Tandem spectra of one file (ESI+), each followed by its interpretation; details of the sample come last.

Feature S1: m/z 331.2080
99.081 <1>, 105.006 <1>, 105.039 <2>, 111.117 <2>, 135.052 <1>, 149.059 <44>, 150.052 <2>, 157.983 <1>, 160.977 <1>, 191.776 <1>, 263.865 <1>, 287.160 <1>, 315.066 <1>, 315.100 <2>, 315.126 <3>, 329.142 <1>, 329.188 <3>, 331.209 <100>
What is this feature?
Ion formula C15H32NaO6+; adduct and structure open. Another ion of the same compound would help confirm this. Retention time: 3.3 min.

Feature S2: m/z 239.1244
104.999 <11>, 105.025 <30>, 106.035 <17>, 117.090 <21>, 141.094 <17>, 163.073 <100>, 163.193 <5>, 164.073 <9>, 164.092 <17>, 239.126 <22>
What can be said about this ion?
Tentative composition C13H19O4+. A better scan would help confirm this. Some main peaks are unassigned, so the spectrum may be mixed. Retention time: 3.3 min.

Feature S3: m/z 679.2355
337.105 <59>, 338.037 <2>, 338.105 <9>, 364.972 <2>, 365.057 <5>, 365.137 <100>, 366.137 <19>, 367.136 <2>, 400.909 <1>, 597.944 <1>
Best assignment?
Formula candidates: C36H39O13+ (score 0.19, explains 90%). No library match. Retention time: 3.3 min.

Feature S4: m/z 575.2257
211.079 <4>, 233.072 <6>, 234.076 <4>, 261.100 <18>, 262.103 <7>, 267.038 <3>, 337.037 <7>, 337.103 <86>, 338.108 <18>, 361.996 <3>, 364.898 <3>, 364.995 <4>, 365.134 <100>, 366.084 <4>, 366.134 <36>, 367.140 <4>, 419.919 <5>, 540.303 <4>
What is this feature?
Ion C31H36NaO9+, likely [M+Na]+ of C31H36O9; structure open. Retention time: 3.4 min.
Assigned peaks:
261.100 = C11H17O7+

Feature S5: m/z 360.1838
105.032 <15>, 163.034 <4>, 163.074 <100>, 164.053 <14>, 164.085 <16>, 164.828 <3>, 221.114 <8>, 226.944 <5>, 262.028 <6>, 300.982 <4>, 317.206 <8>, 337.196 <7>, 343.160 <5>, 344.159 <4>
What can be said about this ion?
Tentatively Di(propylene glycol) dibenzoate, CC(COCC(C)OC(=O)c1ccccc1)OC(=O)c1ccccc1 or a related isomer (C20H22O5, [M+NH4]+). Class: Benzene and substituted derivatives. Retention time: 3.5 min.
Structure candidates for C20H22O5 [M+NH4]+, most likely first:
Di(propylene glycol) dibenzoate, CC(COCC(C)OC(=O)c1ccccc1)OC(=O)c1ccccc1: 15%
2-(2-benzoyloxypropoxy)propyl benzoate, CC(COC(=O)c1ccccc1)OCC(C)OC(=O)c1ccccc1: 13%
3-(3-benzoyloxypropoxy)propyl benzoate, O=C(OCCCOCCCOC(=O)c1ccccc1)c1ccccc1: 8%
2-(1-benzoyloxypropan-2-yloxy)propyl benzoate, CC(COC(=O)c1ccccc1)OC(C)COC(=O)c1ccccc1: 7%
something else: 57%
Assigned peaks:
164.053 = C5H10NO5+
163.074 = C10H11O2+
105.032 = C7H5O+

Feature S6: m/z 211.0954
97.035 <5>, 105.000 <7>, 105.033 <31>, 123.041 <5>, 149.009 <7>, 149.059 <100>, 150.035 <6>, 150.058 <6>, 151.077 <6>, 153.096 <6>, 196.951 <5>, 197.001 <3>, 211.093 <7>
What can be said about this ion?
[M+H]+ of C11H14O4, probably 2-(2-Hydroxyethoxy)ethyl benzoate, O=C(OCCOCCO)c1ccccc1. Class: Benzene and substituted derivatives. A better scan would help confirm this. Retention time: 3.6 min.
Structure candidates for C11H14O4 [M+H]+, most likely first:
2-(2-Hydroxyethoxy)ethyl benzoate, O=C(OCCOCCO)c1ccccc1: 77%
something else: 23%
Assigned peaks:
151.077 = C9H11O2+ (*CCOC(=O)c1ccccc1)
149.059 = C9H9O2+ (*CCOC(=O)c1ccccc1)
105.033 = C7H5O+ benzoyl

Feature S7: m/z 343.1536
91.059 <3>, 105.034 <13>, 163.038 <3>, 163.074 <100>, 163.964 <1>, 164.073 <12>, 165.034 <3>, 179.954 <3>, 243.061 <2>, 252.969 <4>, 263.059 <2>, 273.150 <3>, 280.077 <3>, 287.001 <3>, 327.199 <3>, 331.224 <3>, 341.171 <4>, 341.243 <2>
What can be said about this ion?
Tentatively Di(propylene glycol) dibenzoate, CC(COCC(C)OC(=O)c1ccccc1)OC(=O)c1ccccc1 (C20H22O5, [M+H]+). A better scan would help confirm this. Retention time: 3.6 min.
Structure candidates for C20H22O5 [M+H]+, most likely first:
Di(propylene glycol) dibenzoate, CC(COCC(C)OC(=O)c1ccccc1)OC(=O)c1ccccc1: 50%
2-(2-benzoyloxypropoxy)propyl benzoate, CC(COC(=O)c1ccccc1)OCC(C)OC(=O)c1ccccc1: 6%
3-(3-benzoyloxypropoxy)propyl benzoate, O=C(OCCCOCCCOC(=O)c1ccccc1)c1ccccc1: 5%
something else: 39%
Assigned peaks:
163.074 = C10H11O2+
105.034 = C7H5O+

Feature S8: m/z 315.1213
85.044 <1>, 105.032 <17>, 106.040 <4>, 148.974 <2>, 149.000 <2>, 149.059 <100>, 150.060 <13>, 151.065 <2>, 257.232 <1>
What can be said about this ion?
[M+H]+ of C18H18O5, probably Diethylene glycol dibenzoate, O=C(OCCOCCOC(=O)c1ccccc1)c1ccccc1. Retention time: 3.7 min.
Structure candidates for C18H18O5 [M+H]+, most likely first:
Diethylene glycol dibenzoate, O=C(OCCOCCOC(=O)c1ccccc1)c1ccccc1: 75%
something else: 25%
Assigned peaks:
149.059 = C9H9O2+ (*CCOC(=O)c1ccccc1)
105.032 = C7H5O+ benzoyl

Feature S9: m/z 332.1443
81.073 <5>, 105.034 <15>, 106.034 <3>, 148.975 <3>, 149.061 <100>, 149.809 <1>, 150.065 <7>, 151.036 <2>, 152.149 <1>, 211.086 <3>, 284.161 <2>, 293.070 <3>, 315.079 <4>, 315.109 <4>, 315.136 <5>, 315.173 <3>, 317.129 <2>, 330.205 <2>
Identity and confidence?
Tentatively Diethylene glycol dibenzoate, O=C(OCCOCCOC(=O)c1ccccc1)c1ccccc1 (C18H18O5, [M+NH4]+). Retention time: 3.7 min.
Structure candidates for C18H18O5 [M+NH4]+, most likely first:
Diethylene glycol dibenzoate, O=C(OCCOCCOC(=O)c1ccccc1)c1ccccc1: 64%
something else: 36%
Assigned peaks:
149.061 = C9H9O2+
105.034 = C7H5O+

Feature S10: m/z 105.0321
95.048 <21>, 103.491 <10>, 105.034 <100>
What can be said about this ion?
Ion formula C7H5O+; adduct and structure open. May be an in-source fragment. Retention time: 3.8 min.

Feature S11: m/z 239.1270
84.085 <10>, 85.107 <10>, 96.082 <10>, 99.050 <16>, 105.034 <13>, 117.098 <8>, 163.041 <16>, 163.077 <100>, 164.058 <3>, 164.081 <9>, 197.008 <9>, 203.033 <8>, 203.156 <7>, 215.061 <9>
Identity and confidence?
Ion C13H19O4+, likely [M+H]+ of C13H18O4; structure open. Class: Benzene and substituted derivatives. A better scan would help confirm this. Retention time: 3.8 min.
Structure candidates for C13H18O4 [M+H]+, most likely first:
1-(2-hydroxypropoxy)propan-2-yl benzoate, CC(O)COCC(C)OC(=O)c1ccccc1: 30%
3-(3-hydroxypropoxy)propyl benzoate, O=C(OCCCOCCCO)c1ccccc1: 11%
2-(2-hydroxypropoxy)propyl benzoate, CC(O)COC(C)COC(=O)c1ccccc1: 5%
1-(1-hydroxypropan-2-yloxy)propan-2-yl benzoate, CC(CO)OCC(C)OC(=O)c1ccccc1: 5%
2-(1-hydroxypropan-2-yloxy)propyl benzoate, CC(CO)OC(C)COC(=O)c1ccccc1: 3%
something else: 46%
Assigned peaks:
163.077 = C10H11O2+ (loss of C3H8O2)
105.034 = C7H5O+

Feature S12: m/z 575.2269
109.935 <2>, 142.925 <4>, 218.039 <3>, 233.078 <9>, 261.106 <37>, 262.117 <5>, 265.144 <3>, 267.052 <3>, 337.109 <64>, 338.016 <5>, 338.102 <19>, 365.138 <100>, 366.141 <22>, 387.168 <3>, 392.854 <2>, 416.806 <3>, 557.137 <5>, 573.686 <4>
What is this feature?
Ion C31H36NaO9+, likely [M+Na]+ of C31H36O9; structure open. Retention time: 4.0 min.
Assigned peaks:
337.109 = C20H17O5+

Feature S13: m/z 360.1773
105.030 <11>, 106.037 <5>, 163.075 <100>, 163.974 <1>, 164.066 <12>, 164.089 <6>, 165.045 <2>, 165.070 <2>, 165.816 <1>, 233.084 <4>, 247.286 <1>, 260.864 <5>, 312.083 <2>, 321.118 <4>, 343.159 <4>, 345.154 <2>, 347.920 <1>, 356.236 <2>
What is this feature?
Tentative composition C20H26NO5+. A better scan would help confirm this. Retention time: 4.2 min.
Assigned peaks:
163.075 = C10H11O2+

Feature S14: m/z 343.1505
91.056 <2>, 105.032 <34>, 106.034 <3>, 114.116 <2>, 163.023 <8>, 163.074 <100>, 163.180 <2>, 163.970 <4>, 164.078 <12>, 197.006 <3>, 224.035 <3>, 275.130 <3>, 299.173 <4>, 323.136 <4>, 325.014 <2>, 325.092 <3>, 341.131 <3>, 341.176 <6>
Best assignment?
Tentatively Di(propylene glycol) dibenzoate, CC(COCC(C)OC(=O)c1ccccc1)OC(=O)c1ccccc1 (C20H22O5, [M+H]+). A better scan would help confirm this. Retention time: 4.2 min.
Structure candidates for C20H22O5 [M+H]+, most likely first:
Di(propylene glycol) dibenzoate, CC(COCC(C)OC(=O)c1ccccc1)OC(=O)c1ccccc1: 59%
2-(2-benzoyloxypropoxy)propyl benzoate, CC(COC(=O)c1ccccc1)OCC(C)OC(=O)c1ccccc1: 3%
something else: 38%
Assigned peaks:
163.074 = C10H11O2+
105.032 = C7H5O+

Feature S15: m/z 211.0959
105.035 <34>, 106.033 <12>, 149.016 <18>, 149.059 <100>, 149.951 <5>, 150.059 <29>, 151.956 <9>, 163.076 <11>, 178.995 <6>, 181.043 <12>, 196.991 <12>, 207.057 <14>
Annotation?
[M+H]+ of C11H14O4, probably 2-(2-Hydroxyethoxy)ethyl benzoate, O=C(OCCOCCO)c1ccccc1. Class: Benzene and substituted derivatives. A better scan would help confirm this. Retention time: 4.2 min.
Structure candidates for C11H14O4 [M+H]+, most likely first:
2-(2-Hydroxyethoxy)ethyl benzoate, O=C(OCCOCCO)c1ccccc1: 77%
something else: 23%
Assigned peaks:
163.076 = C10H11O2+ (loss of CH4O2)
149.059 = C9H9O2+ (*CCOC(=O)c1ccccc1)
105.035 = C7H5O+ benzoyl

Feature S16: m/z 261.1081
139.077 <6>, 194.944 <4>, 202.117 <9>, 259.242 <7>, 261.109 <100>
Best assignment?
Ion formula C13H18NaO4+; adduct and structure open. Another ion of the same compound would help confirm this. Retention time: 4.2 min.

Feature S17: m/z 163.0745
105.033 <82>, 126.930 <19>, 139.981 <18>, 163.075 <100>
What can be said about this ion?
Ion C10H11O2+, likely [M+H]+ of C10H10O2; structure open. Retention time: 4.3 min.
Structure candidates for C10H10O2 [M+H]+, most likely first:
Allyl benzoate, C=CCOC(=O)c1ccccc1: 35%
Benzoylacetone, CC(=O)CC(=O)c1ccccc1: 9%
1-(7-methoxycyclohepta-1,3,4,6-tetraen-1-yl)ethanone, COC1=CC=C=CC=C1C(C)=O: 5%
something else: 51%
Assigned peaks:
163.075 = C10H11O2+ (precursor)
105.033 = C7H5O+ (loss of C3H6O)

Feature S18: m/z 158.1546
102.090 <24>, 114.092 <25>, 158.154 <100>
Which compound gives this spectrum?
Ion C9H20NO+, likely [M+H]+ of C9H19NO; structure open. A better scan would help confirm this. Retention time: 4.3 min.
Assigned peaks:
158.154 = C9H20NO+ (precursor)
114.092 = C6H12NO+ (loss of C3H8)
102.090 = C5H12NO+ (loss of C4H8)

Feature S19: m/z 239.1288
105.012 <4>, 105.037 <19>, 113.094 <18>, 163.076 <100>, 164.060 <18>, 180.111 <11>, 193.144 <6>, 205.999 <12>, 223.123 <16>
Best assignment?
Ion C13H19O4+, likely [M+H]+ of C13H18O4; structure open. Class: Benzene and substituted derivatives. A better scan would help confirm this. Retention time: 4.5 min.
Assigned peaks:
163.076 = C10H11O2+ (loss of C3H8O2)

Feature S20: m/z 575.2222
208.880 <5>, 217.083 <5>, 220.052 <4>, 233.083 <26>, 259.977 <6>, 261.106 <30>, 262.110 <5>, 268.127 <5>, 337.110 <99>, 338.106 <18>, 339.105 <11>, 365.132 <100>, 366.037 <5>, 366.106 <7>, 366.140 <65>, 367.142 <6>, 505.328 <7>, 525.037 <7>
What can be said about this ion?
Ion C31H36NaO9+, likely [M+Na]+ of C31H36O9; structure open. Retention time: 4.7 min.
Assigned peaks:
365.132 = C20H22NaO5+
337.110 = C20H17O5+
233.083 = C13H13O4+
217.083 = C11H14NaO3+

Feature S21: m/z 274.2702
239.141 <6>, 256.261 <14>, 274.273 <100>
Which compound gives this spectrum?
Ion formula C16H36NO2+; adduct and structure open. A better scan would help confirm this. Retention time: 4.7 min.
Structure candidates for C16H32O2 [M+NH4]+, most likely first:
Palmitic acid, CCCCCCCCCCCCCCCC(=O)O: 28%
something else: 72%
Assigned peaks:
274.273 = C16H36NO2+ (precursor)
256.261 = C16H34NO+ (loss of H2O)

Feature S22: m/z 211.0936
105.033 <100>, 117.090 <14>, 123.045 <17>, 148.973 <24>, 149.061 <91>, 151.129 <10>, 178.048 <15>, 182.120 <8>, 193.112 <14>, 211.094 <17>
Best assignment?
Tentatively 2-(2-Hydroxyethoxy)ethyl benzoate, O=C(OCCOCCO)c1ccccc1 or a related isomer (C11H14O4, [M+H]+). Class: Benzene and substituted derivatives. Retention time: 4.8 min.
Structure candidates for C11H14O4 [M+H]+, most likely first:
2-(2-Hydroxyethoxy)ethyl benzoate, O=C(OCCOCCO)c1ccccc1: 40%
something else: 60%
Assigned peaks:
211.094 = C11H15O4+ (precursor)
149.061 = C9H9O2+ (loss of C2H6O2)
123.045 = C7H7O2+ (loss of C4H8O2)
105.033 = C7H5O+

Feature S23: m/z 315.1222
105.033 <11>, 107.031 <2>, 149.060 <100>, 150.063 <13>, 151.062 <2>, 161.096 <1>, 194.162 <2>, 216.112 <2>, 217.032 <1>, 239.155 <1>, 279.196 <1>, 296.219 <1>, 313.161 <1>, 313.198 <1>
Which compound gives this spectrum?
[M+H]+ of C18H18O5, probably Diethylene glycol dibenzoate, O=C(OCCOCCOC(=O)c1ccccc1)c1ccccc1. Retention time: 4.8 min.
Structure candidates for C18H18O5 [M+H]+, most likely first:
Diethylene glycol dibenzoate, O=C(OCCOCCOC(=O)c1ccccc1)c1ccccc1: 74%
something else: 26%
Assigned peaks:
149.060 = C9H9O2+ (*CCOC(=O)c1ccccc1)
105.033 = C7H5O+ benzoyl

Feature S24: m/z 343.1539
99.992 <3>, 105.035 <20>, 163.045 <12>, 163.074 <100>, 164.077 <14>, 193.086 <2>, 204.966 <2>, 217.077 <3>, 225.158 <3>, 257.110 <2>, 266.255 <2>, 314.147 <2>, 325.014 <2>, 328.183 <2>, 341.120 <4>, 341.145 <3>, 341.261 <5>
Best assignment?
Tentatively Di(propylene glycol) dibenzoate, CC(COCC(C)OC(=O)c1ccccc1)OC(=O)c1ccccc1 (C20H22O5, [M+H]+). A better scan would help confirm this. Retention time: 4.8 min.
Structure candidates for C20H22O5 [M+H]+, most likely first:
Di(propylene glycol) dibenzoate, CC(COCC(C)OC(=O)c1ccccc1)OC(=O)c1ccccc1: 56%
2-(2-benzoyloxypropoxy)propyl benzoate, CC(COC(=O)c1ccccc1)OCC(C)OC(=O)c1ccccc1: 8%
3-(3-benzoyloxypropoxy)propyl benzoate, O=C(OCCCOCCCOC(=O)c1ccccc1)c1ccccc1: 6%
something else: 30%
Assigned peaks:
163.074 = C10H11O2+
105.035 = C7H5O+

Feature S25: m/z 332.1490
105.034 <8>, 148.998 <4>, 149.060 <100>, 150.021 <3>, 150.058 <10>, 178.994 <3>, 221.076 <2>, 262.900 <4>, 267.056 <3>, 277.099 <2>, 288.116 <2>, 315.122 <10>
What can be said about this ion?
Ion C18H22NO5+, likely [M+NH4]+ of C18H18O5; structure open. A better scan would help confirm this. Retention time: 4.8 min.
Structure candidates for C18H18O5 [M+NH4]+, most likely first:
Diethylene glycol dibenzoate, O=C(OCCOCCOC(=O)c1ccccc1)c1ccccc1: 32%
something else: 68%
Assigned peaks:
315.122 = C18H19O5+ (loss of NH3)
149.060 = C9H9O2+
105.034 = C7H5O+

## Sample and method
Instrument: maXis
Method: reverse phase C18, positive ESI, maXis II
Run type: blank
Title: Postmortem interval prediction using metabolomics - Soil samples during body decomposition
